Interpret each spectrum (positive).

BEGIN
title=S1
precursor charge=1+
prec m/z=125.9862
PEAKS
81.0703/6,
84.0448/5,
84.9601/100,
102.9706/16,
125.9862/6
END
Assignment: Likely calcium adduct ion: CaC3H4NO2+. Elutes at 4.6 min.

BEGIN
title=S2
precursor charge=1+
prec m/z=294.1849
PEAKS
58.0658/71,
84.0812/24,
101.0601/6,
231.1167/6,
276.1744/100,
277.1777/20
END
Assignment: Tentatively E-10-Hydroxyamitriptyline, CN(C)CCC=C1c2ccccc2CC(O)c2ccccc21 (C20H23NO, [M+H]+). Likely class: Dibenzocycloheptenes. Elutes at 4.5 min.
Structure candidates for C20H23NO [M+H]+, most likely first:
- E-10-Hydroxyamitriptyline, CN(C)CCC=C1c2ccccc2CC(O)c2ccccc21 (70%)
- CN(C)CCCC1(O)c2ccccc2C=Cc2ccccc21 (7%)
- other (23%)
Peak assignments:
- 58.0658 = C3H8N+
- 84.0812 = C5H10N+
- 231.1167 = C18H15+
- 276.1744 = C20H22N+

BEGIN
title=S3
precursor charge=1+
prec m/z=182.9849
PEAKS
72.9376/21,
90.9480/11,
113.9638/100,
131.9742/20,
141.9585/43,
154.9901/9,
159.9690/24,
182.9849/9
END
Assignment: Reads as inorganic or metal-containing ion. Elutes at 4.2 min.

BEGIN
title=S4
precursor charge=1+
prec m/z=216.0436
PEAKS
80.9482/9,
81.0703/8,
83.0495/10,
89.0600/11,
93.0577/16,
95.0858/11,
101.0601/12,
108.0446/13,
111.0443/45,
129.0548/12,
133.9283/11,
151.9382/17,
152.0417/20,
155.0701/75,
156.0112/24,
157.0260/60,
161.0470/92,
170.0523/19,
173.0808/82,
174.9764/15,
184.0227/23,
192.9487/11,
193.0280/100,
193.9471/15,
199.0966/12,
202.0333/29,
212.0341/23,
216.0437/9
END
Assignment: Low-mass fragments fit 129.0548 C6H9O3+, 111.0443 C6H7O2+, 108.0446 C6H6NO+, 101.0601 C5H9O2+, 95.0858 C7H11+, 89.0600 C4H9O2+, 83.0495 C5H7O+, 81.0703 C6H9+. Elutes at 4.3 min.

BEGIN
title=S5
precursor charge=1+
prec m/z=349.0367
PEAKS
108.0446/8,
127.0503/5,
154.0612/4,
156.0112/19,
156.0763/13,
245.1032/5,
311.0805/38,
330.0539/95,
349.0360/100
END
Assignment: Ion formula probably C12H14KN4O4S+. Some main peaks are unassigned, so the spectrum may be mixed. Elutes at 4.2 min.

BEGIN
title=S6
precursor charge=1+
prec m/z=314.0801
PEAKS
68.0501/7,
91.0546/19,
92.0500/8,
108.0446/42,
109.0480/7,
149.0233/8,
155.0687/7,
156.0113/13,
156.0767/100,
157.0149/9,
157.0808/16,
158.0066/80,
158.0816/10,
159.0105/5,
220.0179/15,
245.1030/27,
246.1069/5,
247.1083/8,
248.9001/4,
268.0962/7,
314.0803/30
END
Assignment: Tentative formulas, best first: C12H16N3O5S+ 0.58. Top candidate: [M+H]+ of C12H15N3O5S. Under C12H16N3O5S+: main product ions: 220.0179 C9H6N3O2S+, 158.0816 C7H12NO3+, 156.0767 C6H10N3O2+, 156.0113 C6H6NO2S+, 149.0233 C8H5O3+, 108.0446 C6H6NO+, 92.0500 C6H6N+, 91.0546 C7H7+, 68.0501 C4H6N+. Elutes at 4.3 min.

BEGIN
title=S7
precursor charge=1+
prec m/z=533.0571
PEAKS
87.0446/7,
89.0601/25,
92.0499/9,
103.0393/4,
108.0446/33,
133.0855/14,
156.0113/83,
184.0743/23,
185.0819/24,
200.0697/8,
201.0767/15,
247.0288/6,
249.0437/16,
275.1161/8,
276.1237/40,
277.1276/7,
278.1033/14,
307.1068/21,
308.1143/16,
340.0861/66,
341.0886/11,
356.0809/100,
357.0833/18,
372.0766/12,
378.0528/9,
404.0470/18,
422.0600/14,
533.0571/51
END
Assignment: Low-mass fragments fit 108.0446 C6H6NO+, 92.0499 C6H6N+, 89.0601 C4H9O2+, 87.0446 C4H7O2+. Often a marker: 89.0601 (polyethylene glycol unit); isomers are possible. Elutes at 4.3 min.

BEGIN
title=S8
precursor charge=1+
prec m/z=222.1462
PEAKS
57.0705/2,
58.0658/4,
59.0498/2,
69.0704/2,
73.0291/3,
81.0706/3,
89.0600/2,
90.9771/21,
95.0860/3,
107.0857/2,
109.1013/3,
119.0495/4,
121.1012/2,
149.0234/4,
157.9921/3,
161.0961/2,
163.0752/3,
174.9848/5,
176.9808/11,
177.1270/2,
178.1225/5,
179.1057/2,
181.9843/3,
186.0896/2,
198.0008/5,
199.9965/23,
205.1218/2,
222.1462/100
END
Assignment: Low-mass fragments fit 109.1013 C8H13+, 95.0860 C7H11+, 89.0600 C4H9O2+, 81.0706 C6H9+, 73.0291 C3H5O2+, 69.0704 C5H9+, 59.0498 C3H7O+, 58.0658 C3H8N+, 57.0705 C4H9+. Elutes at 4.4 min.

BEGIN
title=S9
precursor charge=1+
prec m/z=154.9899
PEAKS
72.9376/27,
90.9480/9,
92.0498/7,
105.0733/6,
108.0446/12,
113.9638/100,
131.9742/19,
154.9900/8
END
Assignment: Reads as inorganic or metal-containing ion. Elutes at 4.2 min.

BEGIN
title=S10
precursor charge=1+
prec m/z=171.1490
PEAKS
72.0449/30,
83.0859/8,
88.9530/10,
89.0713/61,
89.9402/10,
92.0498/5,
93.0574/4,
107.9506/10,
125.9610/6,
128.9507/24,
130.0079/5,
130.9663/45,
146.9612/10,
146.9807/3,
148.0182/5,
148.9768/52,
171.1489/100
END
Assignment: Tentatively 3-Cyclohexyl-1,1-dimethylurea, CN(C)C(=O)NC1CCCCC1 (C9H18N2O, [M+H]+). Elutes at 4.2 min.

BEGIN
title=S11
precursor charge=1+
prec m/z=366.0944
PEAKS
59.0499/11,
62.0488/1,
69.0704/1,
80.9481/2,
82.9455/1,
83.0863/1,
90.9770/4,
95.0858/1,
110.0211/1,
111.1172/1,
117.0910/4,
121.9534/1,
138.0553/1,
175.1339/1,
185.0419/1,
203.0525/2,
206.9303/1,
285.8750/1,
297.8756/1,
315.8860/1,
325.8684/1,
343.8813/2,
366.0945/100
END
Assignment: Low-mass fragments fit 138.0553 C7H8NO2+, 117.0910 C6H13O2+, 111.1172 C8H15+, 95.0858 C7H11+, 83.0863 C6H11+, 69.0704 C5H9+, 59.0499 C3H7O+. Elutes at 4.5 min.

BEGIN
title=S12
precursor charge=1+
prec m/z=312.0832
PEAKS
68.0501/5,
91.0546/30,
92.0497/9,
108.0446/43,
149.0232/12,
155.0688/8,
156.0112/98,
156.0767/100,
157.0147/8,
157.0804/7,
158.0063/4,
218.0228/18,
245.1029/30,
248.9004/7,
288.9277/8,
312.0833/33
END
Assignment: Tentative formulas, best first: C13H18N3O2S2+ 0.50. Top candidate: [M+H]+ of C13H17N3O2S2. Under C13H18N3O2S2+: fragment formulas: 156.0767 C6H10N3O2+, 156.0112 C6H6NO2S+, 108.0446 C6H6NO+, 92.0497 C6H6N+, 91.0546 C7H7+, 68.0501 C4H6N+. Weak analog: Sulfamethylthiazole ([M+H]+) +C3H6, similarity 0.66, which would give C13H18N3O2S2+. Elutes at 4.6 min.

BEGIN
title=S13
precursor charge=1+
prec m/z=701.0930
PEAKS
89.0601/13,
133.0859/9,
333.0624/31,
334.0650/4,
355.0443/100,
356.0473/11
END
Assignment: Low-mass fragments fit 133.0859 C6H13O3+, 89.0601 C4H9O2+. Tentative formulas, best first: C29H26NaO19+ 0.13. Elutes at 4.3 min.

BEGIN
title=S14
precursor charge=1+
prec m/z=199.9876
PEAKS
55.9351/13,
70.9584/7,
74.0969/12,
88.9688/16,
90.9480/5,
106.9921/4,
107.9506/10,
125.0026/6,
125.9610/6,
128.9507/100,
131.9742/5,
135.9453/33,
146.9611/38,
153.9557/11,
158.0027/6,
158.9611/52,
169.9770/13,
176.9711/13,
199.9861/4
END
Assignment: Reads as inorganic or metal-containing ion. Elutes at 4.2 min.

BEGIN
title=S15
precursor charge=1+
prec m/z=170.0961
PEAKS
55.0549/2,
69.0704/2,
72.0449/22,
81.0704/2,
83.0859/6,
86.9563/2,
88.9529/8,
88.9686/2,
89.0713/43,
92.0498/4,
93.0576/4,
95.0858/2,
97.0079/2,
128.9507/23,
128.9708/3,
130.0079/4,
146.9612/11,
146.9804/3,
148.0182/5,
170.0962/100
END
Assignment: Ion formula probably C12H12N+. Elutes at 4.2 min.

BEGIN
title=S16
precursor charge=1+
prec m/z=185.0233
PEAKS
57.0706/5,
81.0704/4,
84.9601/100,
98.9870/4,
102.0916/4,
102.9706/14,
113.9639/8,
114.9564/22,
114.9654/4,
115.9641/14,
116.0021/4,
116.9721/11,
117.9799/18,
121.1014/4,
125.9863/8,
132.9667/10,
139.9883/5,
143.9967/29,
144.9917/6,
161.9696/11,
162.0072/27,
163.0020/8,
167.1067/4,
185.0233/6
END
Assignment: Reads as inorganic or metal-containing ion. Elutes at 4.3 min.

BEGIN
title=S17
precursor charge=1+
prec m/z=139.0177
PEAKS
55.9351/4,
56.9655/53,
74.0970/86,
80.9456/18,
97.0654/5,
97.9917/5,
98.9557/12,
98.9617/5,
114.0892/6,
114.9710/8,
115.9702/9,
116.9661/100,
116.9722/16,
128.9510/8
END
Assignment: Reads as inorganic or metal-containing ion. A better scan would help confirm this. Elutes at 4.3 min.

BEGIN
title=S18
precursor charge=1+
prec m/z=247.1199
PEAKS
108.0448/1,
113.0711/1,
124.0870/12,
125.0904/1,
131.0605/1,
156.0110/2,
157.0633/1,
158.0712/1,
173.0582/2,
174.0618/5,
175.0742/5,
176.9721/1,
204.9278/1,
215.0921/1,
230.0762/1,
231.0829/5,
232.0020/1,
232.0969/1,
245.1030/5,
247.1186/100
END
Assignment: Low-mass fragments fit 158.0712 C9H8N3+, 131.0605 C8H7N2+, 124.0870 C6H10N3+, 113.0711 C5H9N2O+, 108.0448 C6H6NO+. Elutes at 4.3 min.

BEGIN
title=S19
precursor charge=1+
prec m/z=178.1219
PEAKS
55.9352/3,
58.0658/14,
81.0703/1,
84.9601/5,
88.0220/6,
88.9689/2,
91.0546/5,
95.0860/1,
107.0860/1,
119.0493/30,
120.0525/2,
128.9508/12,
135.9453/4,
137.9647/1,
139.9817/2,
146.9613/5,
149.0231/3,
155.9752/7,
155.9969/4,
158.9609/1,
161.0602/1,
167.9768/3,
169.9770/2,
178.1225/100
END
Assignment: [M]+ of C11H16NO, probably trimethyl(phenacyl)azanium, C[N+](C)(C)CC(=O)c1ccccc1. Elutes at 4.3 min.
Structure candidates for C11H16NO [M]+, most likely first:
- trimethyl(phenacyl)azanium, C[N+](C)(C)CC(=O)c1ccccc1 (73%)
- other (27%)
Peak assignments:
- 58.0658 = C3H8N+ dimethyliminium
- 81.0703 = C6H9+
- 91.0546 = C7H7+
- 95.0860 = C7H11+
- 107.0860 = C8H11+
- 119.0493 = C8H7O+ (*CC(=O)c1ccccc1)
- 178.1225 = C11H16NO+ precursor

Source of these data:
Acquired on: Q Exactive
Preparation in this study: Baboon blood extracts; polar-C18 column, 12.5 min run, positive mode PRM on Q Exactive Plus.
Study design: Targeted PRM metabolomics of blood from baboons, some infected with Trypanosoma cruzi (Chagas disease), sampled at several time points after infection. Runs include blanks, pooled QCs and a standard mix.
Run type: standard
Method: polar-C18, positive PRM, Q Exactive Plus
Study: Massive UTEP BB Pos PRM 04192019
